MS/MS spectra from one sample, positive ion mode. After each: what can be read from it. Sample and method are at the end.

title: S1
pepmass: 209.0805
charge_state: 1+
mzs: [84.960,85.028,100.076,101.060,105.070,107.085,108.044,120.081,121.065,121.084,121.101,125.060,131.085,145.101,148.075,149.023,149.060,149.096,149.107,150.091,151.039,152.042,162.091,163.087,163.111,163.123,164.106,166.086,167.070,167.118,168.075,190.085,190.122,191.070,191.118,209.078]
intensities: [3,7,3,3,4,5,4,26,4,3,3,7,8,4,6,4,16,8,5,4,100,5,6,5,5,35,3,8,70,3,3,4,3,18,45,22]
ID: Neutral losses: H2O to 191.070, C2H2O to 167.070, C2H4O2 to 149.060. Small ions: 149.096 C10H13O+, 131.085 C10H11+, 125.060 C7H9O2+, 85.028 C4H5O2+. Eluted at 3.1 min.

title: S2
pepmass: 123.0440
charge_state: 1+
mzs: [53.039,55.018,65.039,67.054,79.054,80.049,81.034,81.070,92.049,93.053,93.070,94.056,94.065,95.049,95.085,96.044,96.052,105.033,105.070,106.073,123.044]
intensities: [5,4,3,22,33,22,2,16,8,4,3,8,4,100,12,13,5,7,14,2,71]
assignment: ["C4H5+","C3H3O+",null,"C5H7+","C6H7+",null,null,null,null,null,null,null,null,"C6H7O+",null,null,null,"C7H5O+",null,null,"C7H7O2+ (precursor)"]
ID: Best ion formula, uncertain: C7H7O2+. Confidence 0.77. Eluted at 3.1 min.

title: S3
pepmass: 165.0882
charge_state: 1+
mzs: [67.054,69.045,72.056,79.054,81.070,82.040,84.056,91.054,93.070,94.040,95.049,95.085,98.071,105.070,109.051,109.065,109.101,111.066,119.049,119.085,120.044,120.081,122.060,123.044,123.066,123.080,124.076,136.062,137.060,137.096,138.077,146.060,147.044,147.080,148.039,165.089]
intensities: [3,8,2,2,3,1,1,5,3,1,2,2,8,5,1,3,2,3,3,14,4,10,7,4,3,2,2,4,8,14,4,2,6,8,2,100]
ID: Ion formula C6H9N6+; adduct and structure open. This scan alone may not settle the call. Eluted at 3.0 min.

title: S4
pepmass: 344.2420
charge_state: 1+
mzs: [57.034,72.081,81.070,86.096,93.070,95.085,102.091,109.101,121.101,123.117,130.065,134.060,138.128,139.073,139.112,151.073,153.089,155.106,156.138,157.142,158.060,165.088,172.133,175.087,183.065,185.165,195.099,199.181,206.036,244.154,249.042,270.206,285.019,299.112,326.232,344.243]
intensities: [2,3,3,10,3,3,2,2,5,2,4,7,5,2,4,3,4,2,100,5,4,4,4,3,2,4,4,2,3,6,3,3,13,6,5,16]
assignment: [null,null,null,"C5H12N+",null,null,null,null,null,null,null,"C8H8NO+","C9H16N+",null,null,null,null,null,"C9H18NO+",null,"C10H8NO+",null,"C9H18NO2+",null,null,null,null,null,null,"C12H22NO4+",null,null,null,null,"C18H32NO4+","C18H34NO5+ (precursor)"]
ID: Best ion formula, uncertain: C18H34NO5+. This scan alone may not settle the call. Confidence 0.57. Eluted at 3.1 min.

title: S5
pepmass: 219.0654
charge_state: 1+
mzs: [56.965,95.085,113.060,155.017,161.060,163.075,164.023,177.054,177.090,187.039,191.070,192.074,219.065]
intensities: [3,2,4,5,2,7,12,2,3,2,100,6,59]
assignment: [null,null,null,null,null,"C10H11O2+",null,null,null,null,"C11H11O3+",null,"C12H11O4+ (precursor)"]
ID: Ion formula C12H11O4+; adduct and structure open. This scan alone may not settle the call. Confidence 0.95. Eluted at 3.1 min.

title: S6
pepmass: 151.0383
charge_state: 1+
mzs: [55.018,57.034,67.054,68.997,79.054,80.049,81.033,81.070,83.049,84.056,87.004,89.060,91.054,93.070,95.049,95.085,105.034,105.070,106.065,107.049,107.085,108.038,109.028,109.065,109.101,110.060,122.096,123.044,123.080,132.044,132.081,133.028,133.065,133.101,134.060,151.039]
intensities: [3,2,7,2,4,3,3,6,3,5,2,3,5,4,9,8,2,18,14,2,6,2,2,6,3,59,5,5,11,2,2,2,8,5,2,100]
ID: Best ion formula, uncertain: C8H7O3+. This scan alone may not settle the call. Eluted at 3.1 min.

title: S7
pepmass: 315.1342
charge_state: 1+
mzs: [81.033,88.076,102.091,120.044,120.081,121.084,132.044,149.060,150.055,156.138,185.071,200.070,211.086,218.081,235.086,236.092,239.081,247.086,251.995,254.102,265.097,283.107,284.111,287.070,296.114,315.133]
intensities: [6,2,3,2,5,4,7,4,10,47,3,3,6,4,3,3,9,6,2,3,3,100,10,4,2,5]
assignment: ["C5H5O+",null,null,null,"C8H10N+",null,"C8H6NO+",null,"C8H8NO2+",null,null,null,"C13H11N2O+",null,null,null,"C14H11N2O2+","C16H11N2O+",null,null,null,"C16H15N2O3+",null,null,null,"C17H19N2O4+ (precursor)"]
ID: Best ion formula, uncertain: C17H19N2O4+. Confidence 0.72. Eluted at 3.1 min.

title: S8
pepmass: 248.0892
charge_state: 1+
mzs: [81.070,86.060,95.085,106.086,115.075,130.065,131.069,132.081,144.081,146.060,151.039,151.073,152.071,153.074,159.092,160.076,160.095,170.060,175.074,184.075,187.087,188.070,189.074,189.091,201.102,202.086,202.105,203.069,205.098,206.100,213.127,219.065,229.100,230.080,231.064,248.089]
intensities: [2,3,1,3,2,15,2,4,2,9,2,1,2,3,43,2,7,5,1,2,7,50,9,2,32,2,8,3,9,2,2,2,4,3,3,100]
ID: Best ion formula, uncertain: C11H15NNaO4+. This scan alone may not settle the call. Eluted at 3.1 min.

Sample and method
Organism: Alternaria
Acquired on: Q Exactive
Extract: ethyl acetate
Material: fungal culture extract
Time: 3 weeks
Method: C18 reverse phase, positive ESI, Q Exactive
Project: Chemical and Genetic Fungal Diversity
